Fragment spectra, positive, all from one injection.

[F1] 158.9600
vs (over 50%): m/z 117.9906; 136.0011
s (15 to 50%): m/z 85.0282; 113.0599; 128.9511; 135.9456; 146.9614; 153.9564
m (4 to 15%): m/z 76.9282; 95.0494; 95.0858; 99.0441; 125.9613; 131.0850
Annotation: Likely inorganic or metal-containing ion. This scan alone may not settle the call. RT 0.6 min.

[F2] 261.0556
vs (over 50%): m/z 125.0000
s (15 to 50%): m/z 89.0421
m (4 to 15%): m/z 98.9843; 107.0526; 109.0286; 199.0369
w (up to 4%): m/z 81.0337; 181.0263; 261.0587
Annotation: Candidate ion formulas, none certain: C7H18O6PS+ 0.25; C12H14NaO3S+ 0.15. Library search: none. RT 0.7 min.

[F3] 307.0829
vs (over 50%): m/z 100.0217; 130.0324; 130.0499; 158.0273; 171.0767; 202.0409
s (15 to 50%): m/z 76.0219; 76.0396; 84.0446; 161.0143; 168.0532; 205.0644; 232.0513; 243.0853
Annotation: Neutral losses: C2H5NO2 to 232.0513. Low-mass fragments fit 84.0446 C4H6NO+, 76.0396 C2H6NO2+. Possible markers: 84.0446 (glutamate or glutamine fragment). No formula scored well. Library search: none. RT 1.0 min.

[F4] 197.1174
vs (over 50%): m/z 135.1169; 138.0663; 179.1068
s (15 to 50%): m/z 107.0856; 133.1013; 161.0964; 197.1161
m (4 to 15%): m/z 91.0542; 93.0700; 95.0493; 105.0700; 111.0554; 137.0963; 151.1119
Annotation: Neutral losses: H2O to 179.1068, 2 H2O to 161.0964, CH2O2 + H2O to 133.1013. Peaks explained: 179.1068 C11H15O2+, 135.1169 C10H15+. Tentatively Loliolide, CC1(C)CC(O)CC2(C)OC(=O)C=C12 (C11H16O3, [M+H]+). RT 1.0 min.
Structure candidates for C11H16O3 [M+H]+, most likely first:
  Loliolide, CC1(C)CC(O)CC2(C)OC(=O)C=C12 0.65
  none of these 0.35

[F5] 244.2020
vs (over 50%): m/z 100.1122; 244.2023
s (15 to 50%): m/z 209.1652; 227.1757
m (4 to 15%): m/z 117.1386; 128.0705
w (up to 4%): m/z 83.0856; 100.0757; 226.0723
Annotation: Neutral losses: NH3 to 227.1757, H2O + NH3 to 209.1652. Assigned ions: 209.1652 C12H21N2O+, 100.1122 C6H14N+. Tentatively N'-(6-aminohexyl)hexanediamide, NCCCCCCNC(=O)CCCCC(N)=O (C12H25N3O2, [M+H]+). RT 1.2 min.
Structure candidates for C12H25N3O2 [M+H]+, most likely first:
  N'-(6-aminohexyl)hexanediamide, NCCCCCCNC(=O)CCCCC(N)=O 0.52
  none of these 0.48

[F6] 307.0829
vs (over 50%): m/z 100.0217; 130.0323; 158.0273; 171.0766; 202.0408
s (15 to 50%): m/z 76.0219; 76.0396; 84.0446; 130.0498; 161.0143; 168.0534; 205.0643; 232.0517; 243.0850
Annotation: Neutral losses: C2H5NO2 to 232.0517. Low-mass fragments fit 84.0446 C4H6NO+, 76.0396 C2H6NO2+. Possible markers: 84.0446 (glutamate or glutamine fragment). No formula scored well. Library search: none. RT 1.2 min.

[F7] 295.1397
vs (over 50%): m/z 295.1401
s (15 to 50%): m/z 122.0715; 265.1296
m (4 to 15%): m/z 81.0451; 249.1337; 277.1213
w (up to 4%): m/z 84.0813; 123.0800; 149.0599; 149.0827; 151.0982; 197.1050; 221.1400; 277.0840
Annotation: Neutral losses: CH2O to 265.1296. Ion formula probably C13H19N4O4+. RT 1.3 min.

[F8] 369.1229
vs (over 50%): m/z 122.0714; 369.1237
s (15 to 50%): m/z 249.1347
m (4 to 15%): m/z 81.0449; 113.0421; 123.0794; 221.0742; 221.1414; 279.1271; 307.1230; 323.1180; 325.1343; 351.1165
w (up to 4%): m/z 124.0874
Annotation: Neutral losses: CO2 to 325.1343, CH2O2 to 323.1180. Ion formula probably C15H21N4O5S+. This scan alone may not settle the call. RT 1.3 min.

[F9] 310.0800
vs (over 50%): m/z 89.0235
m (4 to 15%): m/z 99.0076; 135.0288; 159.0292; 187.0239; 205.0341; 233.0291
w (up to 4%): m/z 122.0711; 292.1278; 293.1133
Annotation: Low-mass fragments fit 159.0292 C6H7O5+, 89.0235 C3H5O3+. Candidate ion formulas, none certain: C9H17N3O7P+ 0.24. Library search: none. RT 1.3 min.

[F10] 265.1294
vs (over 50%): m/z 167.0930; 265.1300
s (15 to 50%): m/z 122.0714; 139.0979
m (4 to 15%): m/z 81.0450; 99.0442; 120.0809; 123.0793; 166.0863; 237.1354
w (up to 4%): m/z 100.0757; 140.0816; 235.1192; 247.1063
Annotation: Ion formula C12H17N4O3+; adduct and structure open. This scan alone may not settle the call. RT 1.4 min.

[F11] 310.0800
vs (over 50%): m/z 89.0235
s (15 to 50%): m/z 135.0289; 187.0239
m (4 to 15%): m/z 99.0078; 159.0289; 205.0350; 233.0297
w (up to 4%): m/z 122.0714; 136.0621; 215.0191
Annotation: Low-mass fragments fit 159.0289 C6H7O5+, 99.0078 C4H3O3+, 89.0235 C3H5O3+. Candidate ion formulas, none certain: C9H17N3O7P+ 0.33. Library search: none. RT 1.4 min.

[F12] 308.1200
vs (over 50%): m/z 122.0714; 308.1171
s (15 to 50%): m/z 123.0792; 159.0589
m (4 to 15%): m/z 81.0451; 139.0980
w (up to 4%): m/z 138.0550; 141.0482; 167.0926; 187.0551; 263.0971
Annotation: Low-mass fragments fit 122.0714 C6H8N3+, 81.0451 C4H5N2+. No formula scored well. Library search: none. RT 1.5 min.

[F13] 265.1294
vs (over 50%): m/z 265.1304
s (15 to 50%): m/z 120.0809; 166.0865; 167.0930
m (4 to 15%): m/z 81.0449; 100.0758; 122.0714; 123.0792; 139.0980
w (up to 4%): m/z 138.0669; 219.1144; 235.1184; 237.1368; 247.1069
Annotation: Ion formula C12H17N4O3+; adduct and structure open. This scan alone may not settle the call. RT 1.5 min.

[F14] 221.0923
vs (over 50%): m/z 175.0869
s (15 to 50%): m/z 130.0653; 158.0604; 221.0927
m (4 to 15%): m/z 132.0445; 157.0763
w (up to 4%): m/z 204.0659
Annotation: Neutral losses: CH2O2 to 175.0869. Peaks explained: 175.0869 C10H11N2O+, 158.0604 C10H8NO+, 157.0763 C10H9N2+, 130.0653 C9H8N+. Tentatively Oxindolylalanine, NC(CC1C(=O)Nc2ccccc21)C(=O)O (C11H12N2O3, [M+H]+). RT 1.5 min.
Structure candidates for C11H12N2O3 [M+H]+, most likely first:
  Oxindolylalanine, NC(CC1C(=O)Nc2ccccc21)C(=O)O 0.64
  O=C(O)C1CC2c3ccccc3NOC2N1 0.04
  2-(3-amino-2-oxo-3,4-dihydro-1H-quinolin-4-yl)acetic acid, NC1C(=O)Nc2ccccc2C1CC(=O)O 0.04
  O=C(O)C1CC2(O)c3ccccc3NC2N1 0.03
  none of these 0.25

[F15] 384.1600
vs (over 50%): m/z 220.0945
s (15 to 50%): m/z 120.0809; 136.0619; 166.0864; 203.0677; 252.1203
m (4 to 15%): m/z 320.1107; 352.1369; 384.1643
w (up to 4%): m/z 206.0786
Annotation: Low-mass fragments fit 136.0619 C5H6N5+, 120.0809 C8H10N+. Possible markers: 136.0619 (protonated adenine), 120.0809 (phenylalanine immonium). No formula scored well. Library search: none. RT 1.5 min.

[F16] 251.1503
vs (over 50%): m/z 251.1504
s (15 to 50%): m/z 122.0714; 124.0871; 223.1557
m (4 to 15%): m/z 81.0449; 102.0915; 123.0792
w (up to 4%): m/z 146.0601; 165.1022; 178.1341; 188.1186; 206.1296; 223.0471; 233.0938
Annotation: Neutral losses: CO to 223.1557. Fragments: 223.1557 C11H19N4O+, 206.1296 C11H16N3O+, 124.0871 C6H10N3+, 122.0714 C6H8N3+, 102.0915 C5H12NO+, 81.0449 C4H5N2+. Likely formula C12H18N4O2 ([M+H]+, ion C12H19N4O2+). RT 1.5 min.
Structure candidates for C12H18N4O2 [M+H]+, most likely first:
  CC(=CCCO)N(C=O)Cc1cnc(C)nc1N 0.19
  CCC(=O)C(C)N(C=O)Cc1cnc(C)nc1N (in silico) 0.09
  none of these 0.72

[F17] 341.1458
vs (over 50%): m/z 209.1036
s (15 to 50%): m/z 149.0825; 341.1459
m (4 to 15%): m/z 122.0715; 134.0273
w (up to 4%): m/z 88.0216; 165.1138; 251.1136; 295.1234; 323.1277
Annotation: Neutral losses: C5H8O4 to 209.1036. Ion formula probably C14H21N4O6+. RT 1.6 min.

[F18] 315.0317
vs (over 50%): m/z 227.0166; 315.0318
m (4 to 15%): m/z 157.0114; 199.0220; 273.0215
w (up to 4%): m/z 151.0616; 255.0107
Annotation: Neutral losses: C2H2O to 273.0215. Candidate ion formulas, none certain: C11H12ClN4O3S+ 0.39; C16H11O5S+ 0.22. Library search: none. RT 1.6 min.

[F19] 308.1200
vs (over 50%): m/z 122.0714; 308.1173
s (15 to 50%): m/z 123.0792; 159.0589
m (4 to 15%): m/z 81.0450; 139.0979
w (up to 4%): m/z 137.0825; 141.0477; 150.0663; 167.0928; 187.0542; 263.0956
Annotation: Low-mass fragments fit 122.0714 C6H8N3+, 81.0450 C4H5N2+. No formula scored well. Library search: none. RT 1.6 min.

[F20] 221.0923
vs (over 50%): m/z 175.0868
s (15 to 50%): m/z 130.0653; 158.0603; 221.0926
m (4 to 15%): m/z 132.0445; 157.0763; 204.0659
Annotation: Neutral losses: CH2O2 to 175.0868. Assigned ions: 175.0868 C10H11N2O+, 158.0603 C10H8NO+, 157.0763 C10H9N2+, 130.0653 C9H8N+. Tentatively Oxindolylalanine, NC(CC1C(=O)Nc2ccccc21)C(=O)O (C11H12N2O3, [M+H]+). RT 1.6 min.
Structure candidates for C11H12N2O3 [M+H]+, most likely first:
  Oxindolylalanine, NC(CC1C(=O)Nc2ccccc21)C(=O)O 0.64
  O=C(O)C1CC2c3ccccc3NOC2N1 0.04
  2-(3-amino-2-oxo-3,4-dihydro-1H-quinolin-4-yl)acetic acid, NC1C(=O)Nc2ccccc2C1CC(=O)O 0.04
  O=C(O)C1CC2(O)c3ccccc3NC2N1 0.03
  none of these 0.25

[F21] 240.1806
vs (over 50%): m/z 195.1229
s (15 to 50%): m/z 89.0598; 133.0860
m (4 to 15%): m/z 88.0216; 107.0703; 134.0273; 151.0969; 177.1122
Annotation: Neutral losses: C2H7N to 195.1229. Assigned ions: 195.1229 C8H19O5+, 177.1122 C8H17O4+, 107.0703 C4H11O3+, 89.0598 C4H9O2+. [M+NH4]+ of C10H22O5, probably 3,6,9,12-Tetraoxatetradecan-1-ol, CCOCCOCCOCCOCCO. Class: Organooxygen compounds. RT 1.6 min.
Structure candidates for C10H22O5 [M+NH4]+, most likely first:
  3,6,9,12-Tetraoxatetradecan-1-ol, CCOCCOCCOCCOCCO 0.72
  none of these 0.28

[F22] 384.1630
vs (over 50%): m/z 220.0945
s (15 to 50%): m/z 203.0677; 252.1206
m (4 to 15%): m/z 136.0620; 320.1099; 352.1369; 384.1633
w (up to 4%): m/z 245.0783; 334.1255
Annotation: Neutral losses: C5H8O4 to 252.1206. Ion formula probably C16H27NNaO8+. Another ion of the same compound would help confirm this. RT 1.6 min.

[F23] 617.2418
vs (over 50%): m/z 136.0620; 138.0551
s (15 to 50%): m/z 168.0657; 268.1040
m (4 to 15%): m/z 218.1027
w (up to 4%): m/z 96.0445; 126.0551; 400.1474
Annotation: Fragments: 218.1027 C9H16NO5+, 168.0657 C8H10NO3+, 138.0551 C7H8NO2+, 136.0620 C5H6N5+. Ion formula probably C24H37N6O13+. RT 1.7 min.

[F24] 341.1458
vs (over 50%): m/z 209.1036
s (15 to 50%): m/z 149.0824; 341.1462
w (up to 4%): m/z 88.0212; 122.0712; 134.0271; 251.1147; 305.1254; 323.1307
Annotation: Neutral losses: C5H8O4 to 209.1036. Fragments: 209.1036 C9H13N4O2+, 149.0824 C7H9N4+. Ion formula probably C14H21N4O6+. RT 1.7 min.

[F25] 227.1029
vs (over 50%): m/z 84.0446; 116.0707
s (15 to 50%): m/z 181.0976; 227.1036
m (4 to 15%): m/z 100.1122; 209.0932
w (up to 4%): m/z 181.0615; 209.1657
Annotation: Neutral losses: H2O to 209.0932, CH2O2 to 181.0976. Fragment formulas: 181.0976 C9H13N2O2+, 116.0707 C5H10NO2+, 84.0446 C4H6NO+. [M+H]+ of C10H14N2O4; a weak lead is PyroGlu-Pro, O=C1CCC(C(=O)N2CCCC2C(=O)O)N1 or something close to it. RT 1.7 min.
Structure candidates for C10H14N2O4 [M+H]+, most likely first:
  PyroGlu-Pro, O=C1CCC(C(=O)N2CCCC2C(=O)O)N1 0.53
  CC1=NC(C(=O)N2CCCC2C(=O)O)CO1 0.05
  Cyclo(Pro-Glu), O=C(O)CCC1NC(=O)C2CCCN2C1=O 0.03
  none of these 0.39

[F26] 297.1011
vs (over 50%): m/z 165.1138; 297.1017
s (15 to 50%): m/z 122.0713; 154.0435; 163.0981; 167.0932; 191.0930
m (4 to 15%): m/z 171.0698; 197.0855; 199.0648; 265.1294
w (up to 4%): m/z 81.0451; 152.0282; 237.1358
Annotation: Likely formula C12H16N4O3S ([M+H]+, ion C12H17N4O3S+). RT 1.7 min.

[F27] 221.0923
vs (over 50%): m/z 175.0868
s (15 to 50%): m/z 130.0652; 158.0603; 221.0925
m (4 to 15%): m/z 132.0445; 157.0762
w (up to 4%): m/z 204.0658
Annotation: Neutral losses: CH2O2 to 175.0868. Fragments: 175.0868 C10H11N2O+, 158.0603 C10H8NO+. Tentatively Oxindolylalanine, NC(CC1C(=O)Nc2ccccc21)C(=O)O (C11H12N2O3, [M+H]+). Class: Indoles and derivatives. RT 1.7 min.
Structure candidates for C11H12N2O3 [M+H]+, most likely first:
  Oxindolylalanine, NC(CC1C(=O)Nc2ccccc21)C(=O)O 0.64
  O=C(O)C1CC2c3ccccc3NOC2N1 0.04
  2-(3-amino-2-oxo-3,4-dihydro-1H-quinolin-4-yl)acetic acid, NC1C(=O)Nc2ccccc2C1CC(=O)O 0.04
  O=C(O)C1CC2(O)c3ccccc3NC2N1 0.03
  none of these 0.25

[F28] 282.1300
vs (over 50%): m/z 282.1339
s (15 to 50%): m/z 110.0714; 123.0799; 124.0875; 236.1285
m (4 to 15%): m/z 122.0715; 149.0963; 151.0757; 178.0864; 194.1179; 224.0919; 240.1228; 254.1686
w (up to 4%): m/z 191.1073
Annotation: No formula scored well. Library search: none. RT 1.7 min.

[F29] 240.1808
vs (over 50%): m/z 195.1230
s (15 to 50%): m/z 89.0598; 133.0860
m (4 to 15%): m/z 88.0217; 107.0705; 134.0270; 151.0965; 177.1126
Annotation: Neutral losses: C2H7N to 195.1230. [M+NH4]+ of C10H22O5, probably 3,6,9,12-Tetraoxatetradecan-1-ol, CCOCCOCCOCCOCCO. RT 1.7 min.
Structure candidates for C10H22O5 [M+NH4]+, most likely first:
  3,6,9,12-Tetraoxatetradecan-1-ol, CCOCCOCCOCCOCCO 0.73
  none of these 0.27

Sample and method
Species: Pseudo-nitzschia delicatissima
Acquired on: Q-Exactive
Study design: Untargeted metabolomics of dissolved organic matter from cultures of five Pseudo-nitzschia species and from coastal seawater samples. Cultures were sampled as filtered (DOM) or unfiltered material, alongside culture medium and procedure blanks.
Extract: unfiltered
Material: culture dissolved organic matter
Project: Pseudonitzschia Metabolomes
Keywords: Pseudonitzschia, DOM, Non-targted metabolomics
